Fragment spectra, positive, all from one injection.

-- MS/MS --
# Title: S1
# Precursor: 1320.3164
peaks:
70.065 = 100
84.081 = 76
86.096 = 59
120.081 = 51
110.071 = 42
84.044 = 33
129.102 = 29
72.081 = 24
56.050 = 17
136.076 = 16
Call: Low-mass fragments fit 136.076 C8H10NO+, 129.102 C6H13N2O+, 120.081 C8H10N+, 110.071 C5H8N3+, 86.096 C5H12N+, 84.081 C5H10N+, 84.044 C4H6NO+, 72.081 C4H10N+, 70.065 C4H8N+, 56.050 C3H6N+. RT = 5.5 min

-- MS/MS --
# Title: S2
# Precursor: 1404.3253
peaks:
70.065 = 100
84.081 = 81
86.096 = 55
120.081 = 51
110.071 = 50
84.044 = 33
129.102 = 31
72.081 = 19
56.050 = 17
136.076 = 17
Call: Low-mass fragments fit 136.076 C8H10NO+, 129.102 C6H13N2O+, 120.081 C8H10N+, 110.071 C5H8N3+, 86.096 C5H12N+, 84.081 C5H10N+, 84.044 C4H6NO+, 72.081 C4H10N+, 70.065 C4H8N+, 56.050 C3H6N+. RT = 5.5 min

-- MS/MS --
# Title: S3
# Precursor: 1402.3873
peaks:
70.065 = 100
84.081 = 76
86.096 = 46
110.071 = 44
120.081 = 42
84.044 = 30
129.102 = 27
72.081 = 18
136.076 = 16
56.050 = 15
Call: Low-mass fragments fit 136.076 C8H10NO+, 129.102 C6H13N2O+, 120.081 C8H10N+, 110.071 C5H8N3+, 86.096 C5H12N+, 84.081 C5H10N+, 84.044 C4H6NO+, 72.081 C4H10N+, 70.065 C4H8N+, 56.050 C3H6N+. RT = 5.5 min

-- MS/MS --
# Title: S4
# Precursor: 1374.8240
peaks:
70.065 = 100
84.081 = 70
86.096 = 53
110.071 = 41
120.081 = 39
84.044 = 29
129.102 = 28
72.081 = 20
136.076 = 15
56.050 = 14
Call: Low-mass fragments fit 136.076 C8H10NO+, 129.102 C6H13N2O+, 120.081 C8H10N+, 110.071 C5H8N3+, 86.096 C5H12N+, 84.081 C5H10N+, 84.044 C4H6NO+, 72.081 C4H10N+, 70.065 C4H8N+, 56.050 C3H6N+. RT = 5.5 min

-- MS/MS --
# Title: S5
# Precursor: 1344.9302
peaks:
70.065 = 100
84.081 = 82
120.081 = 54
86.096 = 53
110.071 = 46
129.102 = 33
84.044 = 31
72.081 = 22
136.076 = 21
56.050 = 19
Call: Low-mass fragments fit 136.076 C8H10NO+, 129.102 C6H13N2O+, 120.081 C8H10N+, 110.071 C5H8N3+, 86.096 C5H12N+, 84.081 C5H10N+, 84.044 C4H6NO+, 72.081 C4H10N+, 70.065 C4H8N+, 56.050 C3H6N+. RT = 5.5 min

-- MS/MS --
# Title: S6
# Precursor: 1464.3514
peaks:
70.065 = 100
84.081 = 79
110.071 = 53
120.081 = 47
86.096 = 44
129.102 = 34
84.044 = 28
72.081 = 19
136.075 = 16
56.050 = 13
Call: Low-mass fragments fit 136.075 C8H10NO+, 129.102 C6H13N2O+, 120.081 C8H10N+, 110.071 C5H8N3+, 86.096 C5H12N+, 84.081 C5H10N+, 84.044 C4H6NO+, 72.081 C4H10N+, 70.065 C4H8N+, 56.050 C3H6N+. RT = 5.5 min

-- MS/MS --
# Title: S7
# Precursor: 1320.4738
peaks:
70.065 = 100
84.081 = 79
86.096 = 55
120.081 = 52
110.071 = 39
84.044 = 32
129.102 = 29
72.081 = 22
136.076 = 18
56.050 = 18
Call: Low-mass fragments fit 136.076 C8H10NO+, 129.102 C6H13N2O+, 120.081 C8H10N+, 110.071 C5H8N3+, 86.096 C5H12N+, 84.081 C5H10N+, 84.044 C4H6NO+, 72.081 C4H10N+, 70.065 C4H8N+, 56.050 C3H6N+. RT = 5.5 min

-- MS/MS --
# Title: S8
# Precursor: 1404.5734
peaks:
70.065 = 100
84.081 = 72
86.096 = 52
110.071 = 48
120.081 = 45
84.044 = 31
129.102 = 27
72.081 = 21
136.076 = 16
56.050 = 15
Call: Low-mass fragments fit 136.076 C8H10NO+, 129.102 C6H13N2O+, 120.081 C8H10N+, 110.071 C5H8N3+, 86.096 C5H12N+, 84.081 C5H10N+, 84.044 C4H6NO+, 72.081 C4H10N+, 70.065 C4H8N+, 56.050 C3H6N+. RT = 5.5 min

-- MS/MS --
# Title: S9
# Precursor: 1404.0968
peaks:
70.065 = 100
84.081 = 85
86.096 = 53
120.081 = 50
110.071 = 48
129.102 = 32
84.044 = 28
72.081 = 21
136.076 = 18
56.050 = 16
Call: Low-mass fragments fit 136.076 C8H10NO+, 129.102 C6H13N2O+, 120.081 C8H10N+, 110.071 C5H8N3+, 86.096 C5H12N+, 84.081 C5H10N+, 84.044 C4H6NO+, 72.081 C4H10N+, 70.065 C4H8N+, 56.050 C3H6N+. RT = 5.6 min

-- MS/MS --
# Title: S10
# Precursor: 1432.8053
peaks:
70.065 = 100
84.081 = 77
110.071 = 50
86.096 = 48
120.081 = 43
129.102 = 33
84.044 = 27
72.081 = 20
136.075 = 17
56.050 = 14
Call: Low-mass fragments fit 136.075 C8H10NO+, 129.102 C6H13N2O+, 120.081 C8H10N+, 110.071 C5H8N3+, 86.096 C5H12N+, 84.081 C5H10N+, 84.044 C4H6NO+, 72.081 C4H10N+, 70.065 C4H8N+, 56.050 C3H6N+. RT = 5.6 min

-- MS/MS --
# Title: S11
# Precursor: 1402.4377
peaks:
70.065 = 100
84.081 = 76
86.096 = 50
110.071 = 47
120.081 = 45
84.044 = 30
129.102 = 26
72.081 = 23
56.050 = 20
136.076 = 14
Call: Low-mass fragments fit 136.076 C8H10NO+, 129.102 C6H13N2O+, 120.081 C8H10N+, 110.071 C5H8N3+, 86.096 C5H12N+, 84.081 C5H10N+, 84.044 C4H6NO+, 72.081 C4H10N+, 70.065 C4H8N+, 56.050 C3H6N+. RT = 5.6 min

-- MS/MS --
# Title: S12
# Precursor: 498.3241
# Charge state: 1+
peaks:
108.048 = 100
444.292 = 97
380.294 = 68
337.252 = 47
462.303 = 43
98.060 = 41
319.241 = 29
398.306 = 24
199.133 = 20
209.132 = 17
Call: [M+H]+ of C27H47NO5S; best candidate, uncertain: CC(CCC(=O)NCCS(C)=O)C1CCC2C3C(O)CC4CC(O)CCC4(C)C3CC(O)C12C. Class: Steroids and steroid derivatives. Confidence 0.59. RT = 5.6 min.
Ranked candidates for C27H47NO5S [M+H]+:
  0.59 CC(CCC(=O)NCCS(C)=O)C1CCC2C3C(O)CC4CC(O)CCC4(C)C3CC(O)C12C
  0.41 not listed
Peak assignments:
  98.060: C5H8NO+
  108.048: C3H10NOS+
  199.133: C11H19O3+
  209.132: C16H17+
  319.241: C24H31+
  337.252: C24H33O+
  380.294: C26H38NO+
  398.306: C26H40NO2+
  444.292: C27H42NO2S+
  462.303: C27H44NO3S+

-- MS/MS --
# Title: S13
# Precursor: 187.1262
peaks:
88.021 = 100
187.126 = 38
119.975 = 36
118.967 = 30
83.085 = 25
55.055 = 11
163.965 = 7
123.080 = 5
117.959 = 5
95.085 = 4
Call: [M+H]+ of C9H18N2S, probably 3-cyclohexyl-1,1-dimethylthiourea, CN(C)C(=S)NC1CCCCC1. Confidence 0.73. RT = 5.6 min.
Ranked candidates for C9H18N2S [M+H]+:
  0.73 3-cyclohexyl-1,1-dimethylthiourea, CN(C)C(=S)NC1CCCCC1
  0.27 not listed
Peak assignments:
  55.055: C4H7+
  83.085: C6H11+ (piece *C1CCCCC1)
  88.021: C3H6NS+
  95.085: C7H11+
  187.126: C9H19N2S+ (precursor)

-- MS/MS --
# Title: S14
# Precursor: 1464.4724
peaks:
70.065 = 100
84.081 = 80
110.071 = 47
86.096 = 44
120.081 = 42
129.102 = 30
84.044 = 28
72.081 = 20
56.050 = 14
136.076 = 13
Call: Low-mass fragments fit 136.076 C8H10NO+, 129.102 C6H13N2O+, 120.081 C8H10N+, 110.071 C5H8N3+, 86.096 C5H12N+, 84.081 C5H10N+, 84.044 C4H6NO+, 72.081 C4H10N+, 70.065 C4H8N+, 56.050 C3H6N+. RT = 5.6 min

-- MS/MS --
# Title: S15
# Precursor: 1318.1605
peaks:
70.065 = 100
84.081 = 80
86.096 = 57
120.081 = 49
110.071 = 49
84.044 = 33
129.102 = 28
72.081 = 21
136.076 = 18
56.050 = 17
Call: Low-mass fragments fit 136.076 C8H10NO+, 129.102 C6H13N2O+, 120.081 C8H10N+, 110.071 C5H8N3+, 86.096 C5H12N+, 84.081 C5H10N+, 84.044 C4H6NO+, 72.081 C4H10N+, 70.065 C4H8N+, 56.050 C3H6N+. RT = 5.6 min

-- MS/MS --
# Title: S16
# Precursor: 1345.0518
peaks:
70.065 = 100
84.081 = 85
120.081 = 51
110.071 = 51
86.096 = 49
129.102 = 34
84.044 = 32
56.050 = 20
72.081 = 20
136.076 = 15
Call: Low-mass fragments fit 136.076 C8H10NO+, 129.102 C6H13N2O+, 120.081 C8H10N+, 110.071 C5H8N3+, 86.096 C5H12N+, 84.081 C5H10N+, 84.044 C4H6NO+, 72.081 C4H10N+, 70.065 C4H8N+, 56.050 C3H6N+. RT = 5.6 min

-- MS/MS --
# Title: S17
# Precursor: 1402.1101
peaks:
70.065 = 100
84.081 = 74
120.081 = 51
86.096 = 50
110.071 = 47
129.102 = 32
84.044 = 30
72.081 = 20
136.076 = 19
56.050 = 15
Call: Low-mass fragments fit 136.076 C8H10NO+, 129.102 C6H13N2O+, 120.081 C8H10N+, 110.071 C5H8N3+, 86.096 C5H12N+, 84.081 C5H10N+, 84.044 C4H6NO+, 72.081 C4H10N+, 70.065 C4H8N+, 56.050 C3H6N+. RT = 5.6 min

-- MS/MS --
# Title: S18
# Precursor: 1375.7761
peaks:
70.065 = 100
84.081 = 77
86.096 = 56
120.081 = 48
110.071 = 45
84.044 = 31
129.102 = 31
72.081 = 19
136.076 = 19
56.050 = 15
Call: Low-mass fragments fit 136.076 C8H10NO+, 129.102 C6H13N2O+, 120.081 C8H10N+, 110.071 C5H8N3+, 86.096 C5H12N+, 84.081 C5H10N+, 84.044 C4H6NO+, 72.081 C4H10N+, 70.065 C4H8N+, 56.050 C3H6N+. RT = 5.6 min

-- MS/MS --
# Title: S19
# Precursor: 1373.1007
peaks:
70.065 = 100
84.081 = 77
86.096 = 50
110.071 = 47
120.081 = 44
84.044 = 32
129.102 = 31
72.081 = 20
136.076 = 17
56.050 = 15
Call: Low-mass fragments fit 136.076 C8H10NO+, 129.102 C6H13N2O+, 120.081 C8H10N+, 110.071 C5H8N3+, 86.096 C5H12N+, 84.081 C5H10N+, 84.044 C4H6NO+, 72.081 C4H10N+, 70.065 C4H8N+, 56.050 C3H6N+. RT = 5.6 min

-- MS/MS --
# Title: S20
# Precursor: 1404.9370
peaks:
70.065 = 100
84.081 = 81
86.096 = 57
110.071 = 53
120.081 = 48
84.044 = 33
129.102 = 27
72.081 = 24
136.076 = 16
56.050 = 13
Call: Low-mass fragments fit 136.076 C8H10NO+, 129.102 C6H13N2O+, 120.081 C8H10N+, 110.071 C5H8N3+, 86.096 C5H12N+, 84.081 C5H10N+, 84.044 C4H6NO+, 72.081 C4H10N+, 70.065 C4H8N+, 56.050 C3H6N+. RT = 5.6 min

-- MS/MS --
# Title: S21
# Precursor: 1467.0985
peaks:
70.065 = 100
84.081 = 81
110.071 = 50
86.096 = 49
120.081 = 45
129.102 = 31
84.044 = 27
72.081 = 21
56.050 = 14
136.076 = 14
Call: Low-mass fragments fit 136.076 C8H10NO+, 129.102 C6H13N2O+, 120.081 C8H10N+, 110.071 C5H8N3+, 86.096 C5H12N+, 84.081 C5H10N+, 84.044 C4H6NO+, 72.081 C4H10N+, 70.065 C4H8N+, 56.050 C3H6N+. RT = 5.6 min

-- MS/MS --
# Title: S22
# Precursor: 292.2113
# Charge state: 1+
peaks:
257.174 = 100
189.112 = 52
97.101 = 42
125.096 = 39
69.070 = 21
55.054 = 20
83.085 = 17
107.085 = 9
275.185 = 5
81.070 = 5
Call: [M+NH4]+ of C14H26O5; best candidate, uncertain: neopentyl glycol azelate, CC(C)(CO)COC(=O)CCCCCCCC(=O)O. Class: Hydroxy acids and derivatives. Confidence 0.53. RT = 5.6 min.
Ranked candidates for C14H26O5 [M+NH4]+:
  0.53 neopentyl glycol azelate, CC(C)(CO)COC(=O)CCCCCCCC(=O)O
  0.04 9-(5-hydroxypentoxy)-9-oxononanoic acid, O=C(O)CCCCCCCC(=O)OCCCCCO
  0.43 not listed
Peak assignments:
  55.054: C4H7+
  69.070: C5H9+
  81.070: C6H9+
  83.085: C6H11+
  97.101: C7H13+
  107.085: C8H11+
  125.096: C8H13O+
  189.112: C9H17O4+
  257.174: C14H25O4+
  275.185: C14H27O5+

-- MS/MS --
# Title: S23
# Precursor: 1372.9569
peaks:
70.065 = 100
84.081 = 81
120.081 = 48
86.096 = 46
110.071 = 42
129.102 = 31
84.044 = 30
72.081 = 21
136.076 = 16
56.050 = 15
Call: Low-mass fragments fit 136.076 C8H10NO+, 129.102 C6H13N2O+, 120.081 C8H10N+, 110.071 C5H8N3+, 86.096 C5H12N+, 84.081 C5H10N+, 84.044 C4H6NO+, 72.081 C4H10N+, 70.065 C4H8N+, 56.050 C3H6N+. RT = 5.6 min

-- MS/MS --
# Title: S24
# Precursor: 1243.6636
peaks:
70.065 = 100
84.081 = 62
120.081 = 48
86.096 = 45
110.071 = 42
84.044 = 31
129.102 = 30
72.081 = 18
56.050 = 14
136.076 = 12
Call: C66H92N8NaO14+; most likely C33H46N4O7 as [2M+Na]+. No structure assigned. Class: Tetrapyrroles and derivatives. Another ion of the same compound would help confirm this. Confidence 0.78. RT = 5.6 min.
Peak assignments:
  56.050: C3H6N+
  70.065: C4H8N+
  72.081: C4H10N+
  84.044: C4H6NO+
  84.081: C5H10N+
  86.096: C5H12N+
  110.071: C5H8N3+
  120.081: C8H10N+
  129.102: C6H13N2O+
  136.076: C8H10NO+

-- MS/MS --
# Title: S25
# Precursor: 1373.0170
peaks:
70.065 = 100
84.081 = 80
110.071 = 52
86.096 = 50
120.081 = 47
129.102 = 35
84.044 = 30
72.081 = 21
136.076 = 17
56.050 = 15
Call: Low-mass fragments fit 136.076 C8H10NO+, 129.102 C6H13N2O+, 120.081 C8H10N+, 110.071 C5H8N3+, 86.096 C5H12N+, 84.081 C5H10N+, 84.044 C4H6NO+, 72.081 C4H10N+, 70.065 C4H8N+, 56.050 C3H6N+. RT = 5.6 min

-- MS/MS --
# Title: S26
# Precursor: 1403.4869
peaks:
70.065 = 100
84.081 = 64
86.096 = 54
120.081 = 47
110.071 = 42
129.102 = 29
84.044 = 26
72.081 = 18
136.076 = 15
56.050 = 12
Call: Low-mass fragments fit 136.076 C8H10NO+, 129.102 C6H13N2O+, 120.081 C8H10N+, 110.071 C5H8N3+, 86.096 C5H12N+, 84.081 C5H10N+, 84.044 C4H6NO+, 72.081 C4H10N+, 70.065 C4H8N+, 56.050 C3H6N+. RT = 5.6 min

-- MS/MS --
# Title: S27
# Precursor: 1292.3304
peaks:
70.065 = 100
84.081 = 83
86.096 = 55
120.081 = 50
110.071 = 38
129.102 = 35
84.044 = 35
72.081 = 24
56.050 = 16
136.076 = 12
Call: Low-mass fragments fit 136.076 C8H10NO+, 129.102 C6H13N2O+, 120.081 C8H10N+, 110.071 C5H8N3+, 86.096 C5H12N+, 84.081 C5H10N+, 84.044 C4H6NO+, 72.081 C4H10N+, 70.065 C4H8N+, 56.050 C3H6N+. RT = 5.6 min

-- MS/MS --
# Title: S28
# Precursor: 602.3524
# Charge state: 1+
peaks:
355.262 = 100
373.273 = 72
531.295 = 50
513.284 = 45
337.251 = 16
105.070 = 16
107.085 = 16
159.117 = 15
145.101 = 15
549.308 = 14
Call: The ion is C30H52NO11+. Class: Steroids and steroid derivatives. Confidence 0.99. RT = 5.6 min.
Peak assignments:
  105.070: C8H9+
  107.085: C8H11+
  145.101: C11H13+
  159.117: C12H15+
  373.273: C24H37O3+
  513.284: C30H41O7+
  531.295: C30H43O8+

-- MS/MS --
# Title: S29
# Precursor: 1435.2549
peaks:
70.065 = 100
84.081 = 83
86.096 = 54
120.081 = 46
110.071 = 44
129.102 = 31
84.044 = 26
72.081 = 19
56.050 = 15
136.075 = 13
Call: Low-mass fragments fit 136.075 C8H10NO+, 129.102 C6H13N2O+, 120.081 C8H10N+, 110.071 C5H8N3+, 86.096 C5H12N+, 84.081 C5H10N+, 84.044 C4H6NO+, 72.081 C4H10N+, 70.065 C4H8N+, 56.050 C3H6N+. RT = 5.6 min

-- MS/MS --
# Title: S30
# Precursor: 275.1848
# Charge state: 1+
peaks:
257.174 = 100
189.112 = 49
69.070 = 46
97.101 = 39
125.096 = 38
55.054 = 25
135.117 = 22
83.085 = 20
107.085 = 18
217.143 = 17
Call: C14H27O5+; most likely C14H26O5 as [M+H]+. No structure assigned. Confidence 0.99. RT = 5.7 min.
Ranked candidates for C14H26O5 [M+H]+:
  0.30 11-(3-hydroxypropoxy)-11-oxoundecanoic acid, O=C(O)CCCCCCCCCC(=O)OCCCO
  0.09 9-(5-hydroxypentoxy)-9-oxononanoic acid, O=C(O)CCCCCCCC(=O)OCCCCCO
  0.05 CCOC(=O)CCCCCCCC(=O)OCCCO (in silico)
  0.56 not listed
Peak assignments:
  55.054: C4H7+
  69.070: C5H9+
  83.085: C6H11+
  97.101: C7H13+
  107.085: C8H11+
  125.096: C8H13O+
  135.117: C10H15+
  189.112: C9H17O4+
  217.143: C11H21O4+
  257.174: C14H25O4+

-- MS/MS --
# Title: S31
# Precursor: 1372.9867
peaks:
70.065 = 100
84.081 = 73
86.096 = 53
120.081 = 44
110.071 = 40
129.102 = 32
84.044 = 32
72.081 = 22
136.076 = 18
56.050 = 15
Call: Low-mass fragments fit 136.076 C8H10NO+, 129.102 C6H13N2O+, 120.081 C8H10N+, 110.071 C5H8N3+, 86.096 C5H12N+, 84.081 C5H10N+, 84.044 C4H6NO+, 72.081 C4H10N+, 70.065 C4H8N+, 56.050 C3H6N+. RT = 5.7 min

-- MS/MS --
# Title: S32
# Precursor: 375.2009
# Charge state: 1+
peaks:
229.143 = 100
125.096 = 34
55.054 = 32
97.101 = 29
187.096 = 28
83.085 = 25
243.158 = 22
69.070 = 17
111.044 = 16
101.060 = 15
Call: C18H31O8+; most likely C18H30O8 as [M+H]+. No structure assigned. Class: Carboxylic acids and derivatives. Confidence 0.89. RT = 5.7 min.
Ranked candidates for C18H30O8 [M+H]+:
  0.19 O=C(O)CCCCCCCC(=O)OCCCOC(=O)CCCCC(=O)O (in silico)
  0.03 6-[6-(5-carboxypentanoyloxy)hexoxy]-6-oxohexanoic acid, O=C(O)CCCCC(=O)OCCCCCCOC(=O)CCCCC(=O)O
  0.78 not listed
Peak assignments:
  55.054: C4H7+
  69.070: C5H9+
  83.085: C6H11+
  97.101: C7H13+
  101.060: C5H9O2+
  111.044: C6H7O2+
  125.096: C8H13O+
  187.096: C9H15O4+
  229.143: C12H21O4+
  243.158: C13H23O4+

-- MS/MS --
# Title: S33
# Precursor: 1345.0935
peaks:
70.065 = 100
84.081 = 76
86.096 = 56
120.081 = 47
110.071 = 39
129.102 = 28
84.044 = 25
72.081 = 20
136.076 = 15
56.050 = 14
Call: Low-mass fragments fit 136.076 C8H10NO+, 129.102 C6H13N2O+, 120.081 C8H10N+, 110.071 C5H8N3+, 86.096 C5H12N+, 84.081 C5H10N+, 84.044 C4H6NO+, 72.081 C4H10N+, 70.065 C4H8N+, 56.050 C3H6N+. RT = 5.7 min

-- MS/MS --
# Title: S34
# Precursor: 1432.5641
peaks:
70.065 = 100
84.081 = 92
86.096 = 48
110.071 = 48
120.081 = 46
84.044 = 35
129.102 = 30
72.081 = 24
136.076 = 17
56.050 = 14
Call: Low-mass fragments fit 129.102 C6H13N2O+, 120.081 C8H10N+, 110.071 C5H8N3+, 86.096 C5H12N+, 84.081 C5H10N+, 84.044 C4H6NO+, 72.081 C4H10N+, 70.065 C4H8N+, 56.050 C3H6N+. RT = 5.7 min

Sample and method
Organism: Mus musculus
Mass spectrometer: Q Exactive
Study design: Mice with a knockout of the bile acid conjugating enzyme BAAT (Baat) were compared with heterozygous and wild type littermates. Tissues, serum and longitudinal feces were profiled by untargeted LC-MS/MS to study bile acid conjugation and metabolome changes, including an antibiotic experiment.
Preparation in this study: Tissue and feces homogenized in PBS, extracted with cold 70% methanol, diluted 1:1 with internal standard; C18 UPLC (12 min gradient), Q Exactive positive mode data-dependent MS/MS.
Sample metadata: genotype: Baat knockout; extract: 70% methanol; material: blood serum
Title: BAAT knockout mouse metabolome
